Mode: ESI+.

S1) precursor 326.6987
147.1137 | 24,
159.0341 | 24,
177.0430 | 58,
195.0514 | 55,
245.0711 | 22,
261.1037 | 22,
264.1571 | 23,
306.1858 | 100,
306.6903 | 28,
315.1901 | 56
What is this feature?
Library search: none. No confident formula. Losses from the precursor: HF to 306.6903. Retention 8.7 min.

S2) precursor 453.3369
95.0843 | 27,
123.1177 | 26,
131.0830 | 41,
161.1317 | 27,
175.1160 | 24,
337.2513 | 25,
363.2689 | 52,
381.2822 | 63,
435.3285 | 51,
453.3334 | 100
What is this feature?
Ion formula probably C30H45O3+. Retention 8.7 min.

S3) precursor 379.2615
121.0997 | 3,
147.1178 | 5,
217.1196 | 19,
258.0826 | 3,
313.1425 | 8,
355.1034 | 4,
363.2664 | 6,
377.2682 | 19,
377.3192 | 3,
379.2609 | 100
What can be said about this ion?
Ion formula probably C24H36NaO2+. Another ion of the same compound would help confirm this. Retention 8.7 min.

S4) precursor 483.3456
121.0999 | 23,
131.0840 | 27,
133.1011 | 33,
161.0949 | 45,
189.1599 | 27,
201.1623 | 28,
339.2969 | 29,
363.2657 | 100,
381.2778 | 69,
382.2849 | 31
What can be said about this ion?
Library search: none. No confident formula. Small ions: 133.1011 C10H13+. Retention 8.8 min.

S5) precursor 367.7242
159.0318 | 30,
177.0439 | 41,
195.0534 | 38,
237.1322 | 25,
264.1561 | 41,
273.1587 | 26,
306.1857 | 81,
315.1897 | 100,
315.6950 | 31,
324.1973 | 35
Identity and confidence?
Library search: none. No confident formula. Retention 8.8 min.

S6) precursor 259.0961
189.0629 | 7,
217.0853 | 5 C13H13O3+ (C2H2O lost),
227.0702 | 13 C14H11O3+ (CH4O lost),
228.0729 | 7,
229.0501 | 43 C13H9O4+ (C2H6 lost),
242.0854 | 5,
243.1031 | 6,
244.0738 | 8,
252.9430 | 12,
259.0976 | 100 precursor
Which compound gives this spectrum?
C15H15O4+; most likely C15H14O4 as [M+H]+. No structure assigned. Estimated probability 0.81. Retention 8.8 min.
Candidates for C15H14O4 [M+H]+, with the chance of each: Xanthoxyletin, COc1c2c(cc3oc(=O)ccc13)OC(C)(C)C=C2, p=0.09; 5-Methoxyseselin, COc1cc2c(c3oc(=O)ccc13)C=CC(C)(C)O2, p=0.06; Alloxanthoxyletin, COc1cc2oc(=O)ccc2c2c1C=CC(C)(C)O2, p=0.03; something else, p=0.82

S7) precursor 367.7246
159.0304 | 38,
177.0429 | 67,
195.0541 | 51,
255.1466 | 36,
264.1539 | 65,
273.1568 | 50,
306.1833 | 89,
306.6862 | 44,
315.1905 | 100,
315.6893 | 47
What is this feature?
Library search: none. No confident formula. Retention 8.8 min.

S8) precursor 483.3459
131.0839 | 28 C10H11+,
135.1162 | 22 C10H15+,
159.1179 | 27,
201.1566 | 22,
339.2915 | 74 C21H39O3+,
353.2817 | 22 C25H37O+,
363.2657 | 100 C26H35O+,
364.2758 | 22,
381.2838 | 56,
483.3456 | 56 precursor
Identity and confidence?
Ion formula probably C31H47O4+. Estimated probability 0.79. Retention 8.8 min.

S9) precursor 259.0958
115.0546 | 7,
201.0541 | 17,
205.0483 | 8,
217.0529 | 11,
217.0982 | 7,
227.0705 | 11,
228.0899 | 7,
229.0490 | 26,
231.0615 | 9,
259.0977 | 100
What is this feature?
Ion formula C15H15O4+; adduct and structure open. Retention 8.8 min.

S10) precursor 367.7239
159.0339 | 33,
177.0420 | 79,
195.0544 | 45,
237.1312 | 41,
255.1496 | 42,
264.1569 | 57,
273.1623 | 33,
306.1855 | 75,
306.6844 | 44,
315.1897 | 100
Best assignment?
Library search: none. No confident formula. Retention 8.8 min.

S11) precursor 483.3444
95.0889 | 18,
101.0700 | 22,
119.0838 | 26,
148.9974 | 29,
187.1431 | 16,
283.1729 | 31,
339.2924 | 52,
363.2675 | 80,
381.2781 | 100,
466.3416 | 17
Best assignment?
Ion formula probably C31H47O4+. This scan alone may not settle the call. Retention 8.8 min.

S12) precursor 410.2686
107.0476 | 1,
121.0276 | 42 C7H5O2+,
122.0314 | 2,
161.1317 | 1,
164.0694 | 3 C9H10NO2+,
180.0645 | 18 C9H10NO3+,
181.0714 | 1,
248.1267 | 2 C14H18NO3+,
342.2080 | 3 C21H28NO3+ (C5H8 lost),
410.2690 | 100 precursor
Identity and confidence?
Ion formula probably C26H36NO3+. Estimated probability 0.81. Retention 8.8 min.

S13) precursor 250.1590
192.0831 | 9,
194.0936 | 6,
206.0999 | 7,
218.0965 | 6,
219.1025 | 6,
220.1124 | 50 C16H14N+ (C2H6 lost),
221.1178 | 9,
234.1264 | 56 C17H16N+ (CH4 lost),
235.1340 | 29,
250.1588 | 100 precursor
Which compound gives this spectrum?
C18H20N+; most likely C18H19N as [M+H]+. No structure assigned. Estimated probability 0.78. Retention 8.9 min.

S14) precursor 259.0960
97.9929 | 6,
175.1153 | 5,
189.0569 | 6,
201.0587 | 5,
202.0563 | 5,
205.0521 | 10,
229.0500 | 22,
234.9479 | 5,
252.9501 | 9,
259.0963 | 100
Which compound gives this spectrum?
Ion formula probably C15H15O4+. Retention 8.9 min.

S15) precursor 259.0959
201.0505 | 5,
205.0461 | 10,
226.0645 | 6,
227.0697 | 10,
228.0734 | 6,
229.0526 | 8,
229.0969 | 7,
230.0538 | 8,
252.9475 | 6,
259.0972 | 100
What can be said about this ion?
Ion formula probably C15H15O4+. Retention 8.9 min.

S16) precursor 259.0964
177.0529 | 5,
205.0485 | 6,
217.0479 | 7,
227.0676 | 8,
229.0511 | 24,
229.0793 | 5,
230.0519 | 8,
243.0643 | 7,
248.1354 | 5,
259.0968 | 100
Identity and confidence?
Ion formula C15H15O4+; adduct and structure open. Retention 8.9 min.

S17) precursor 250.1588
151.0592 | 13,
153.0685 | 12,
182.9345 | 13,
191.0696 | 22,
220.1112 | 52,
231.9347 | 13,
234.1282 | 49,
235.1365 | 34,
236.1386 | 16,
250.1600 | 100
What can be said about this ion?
C18H20N+; most likely C18H19N as [M+H]+. No structure assigned. Retention 8.9 min.

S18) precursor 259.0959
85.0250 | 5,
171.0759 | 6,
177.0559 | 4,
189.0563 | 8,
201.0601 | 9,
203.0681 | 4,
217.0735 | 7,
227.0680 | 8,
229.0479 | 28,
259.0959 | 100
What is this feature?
Ion formula probably C15H15O4+. Retention 8.9 min.

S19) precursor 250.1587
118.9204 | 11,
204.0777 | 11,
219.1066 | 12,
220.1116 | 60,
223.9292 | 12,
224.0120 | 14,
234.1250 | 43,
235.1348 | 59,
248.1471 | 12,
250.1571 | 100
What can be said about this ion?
C18H20N+; most likely C18H19N as [M+H]+. No structure assigned. Retention 8.9 min.

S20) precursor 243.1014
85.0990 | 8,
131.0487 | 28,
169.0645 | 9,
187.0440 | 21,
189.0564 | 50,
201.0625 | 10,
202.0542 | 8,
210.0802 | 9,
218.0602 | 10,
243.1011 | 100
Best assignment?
Ion formula C15H15O3+; adduct and structure open. This scan alone may not settle the call. Retention 9.0 min.

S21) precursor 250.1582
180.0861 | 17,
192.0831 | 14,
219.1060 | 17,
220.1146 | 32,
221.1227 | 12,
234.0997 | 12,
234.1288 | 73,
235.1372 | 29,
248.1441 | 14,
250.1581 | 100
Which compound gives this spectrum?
Ion formula C18H20N+; adduct and structure open. Retention 9.0 min.

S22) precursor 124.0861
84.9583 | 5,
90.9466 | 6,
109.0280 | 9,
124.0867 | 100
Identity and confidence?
Ion formula C6H10N3+; adduct and structure open. This scan alone may not settle the call. Retention 9.0 min.

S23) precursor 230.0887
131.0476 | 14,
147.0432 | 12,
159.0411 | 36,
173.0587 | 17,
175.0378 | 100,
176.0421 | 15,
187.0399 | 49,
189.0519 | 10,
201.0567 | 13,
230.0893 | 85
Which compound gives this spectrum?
C14H13O3+; most likely C14H12O3 as [M+H]+. No structure assigned. Class: Coumarins and derivatives. The selected precursor is its M+1 isotope peak. Estimated probability 0.79. Retention 9.0 min.

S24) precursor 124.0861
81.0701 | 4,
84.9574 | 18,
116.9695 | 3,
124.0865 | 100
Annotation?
Ion formula C6H10N3+; adduct and structure open. This scan alone may not settle the call. Retention 9.0 min.

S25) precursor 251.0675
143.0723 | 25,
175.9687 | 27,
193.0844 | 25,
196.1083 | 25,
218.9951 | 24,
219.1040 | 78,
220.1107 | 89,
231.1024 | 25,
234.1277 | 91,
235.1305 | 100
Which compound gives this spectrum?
Ion formula C14H12NaO3+; adduct and structure open. Another ion of the same compound would help confirm this. Some main peaks are unassigned, so the spectrum may be mixed. Retention 9.0 min.

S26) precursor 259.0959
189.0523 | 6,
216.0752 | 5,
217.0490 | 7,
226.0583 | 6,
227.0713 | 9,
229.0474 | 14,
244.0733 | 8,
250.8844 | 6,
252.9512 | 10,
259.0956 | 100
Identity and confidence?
Ion formula C15H15O4+; adduct and structure open. Retention 9.1 min.

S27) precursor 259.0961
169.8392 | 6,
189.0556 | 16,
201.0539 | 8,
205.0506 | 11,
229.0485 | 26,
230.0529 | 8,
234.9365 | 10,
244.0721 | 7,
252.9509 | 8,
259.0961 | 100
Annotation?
Ion formula C15H15O4+; adduct and structure open. Retention 9.1 min.

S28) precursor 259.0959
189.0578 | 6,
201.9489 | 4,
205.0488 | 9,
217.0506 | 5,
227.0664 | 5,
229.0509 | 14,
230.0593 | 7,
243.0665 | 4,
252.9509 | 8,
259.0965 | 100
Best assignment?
Ion formula probably C15H15O4+. Retention 9.1 min.

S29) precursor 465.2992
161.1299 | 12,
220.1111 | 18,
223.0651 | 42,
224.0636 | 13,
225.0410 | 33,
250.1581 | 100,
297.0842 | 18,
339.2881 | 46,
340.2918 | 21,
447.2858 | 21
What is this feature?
Ion formula probably C23H46O7P+. This scan alone may not settle the call. Retention 9.1 min.

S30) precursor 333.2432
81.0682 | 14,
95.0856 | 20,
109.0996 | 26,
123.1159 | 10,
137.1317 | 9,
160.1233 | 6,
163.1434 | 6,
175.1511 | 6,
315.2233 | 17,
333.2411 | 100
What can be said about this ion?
Ion formula probably C21H33O3+. Retention 9.1 min.

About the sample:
Sample origin: Citrus sinensis
Acquired on: maXis 4G
Study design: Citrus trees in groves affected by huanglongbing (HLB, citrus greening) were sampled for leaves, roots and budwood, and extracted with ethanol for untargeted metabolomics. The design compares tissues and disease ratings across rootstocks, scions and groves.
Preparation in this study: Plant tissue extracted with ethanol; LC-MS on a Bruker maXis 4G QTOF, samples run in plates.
Material: Roots
Hlb disease rating: 3
Genotype: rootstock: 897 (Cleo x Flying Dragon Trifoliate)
Health: Non-Survivor
Strain: Ruby Red
Title: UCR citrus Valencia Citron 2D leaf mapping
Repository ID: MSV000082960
